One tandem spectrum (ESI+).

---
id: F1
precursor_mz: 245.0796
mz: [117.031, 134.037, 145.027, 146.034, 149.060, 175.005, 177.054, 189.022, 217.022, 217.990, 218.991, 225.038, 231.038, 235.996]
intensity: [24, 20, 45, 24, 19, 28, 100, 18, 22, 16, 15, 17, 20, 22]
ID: Ion formula probably C12H14NaO4+. This ion alone may not settle the call. Much of the strong signal is not assigned to this ion. It comes off at 6.2 min.

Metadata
Sample origin: Homo sapiens
Instrument: maXis
Study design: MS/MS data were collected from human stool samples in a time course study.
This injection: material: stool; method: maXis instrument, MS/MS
Project: Human Stool Study from Human Stool
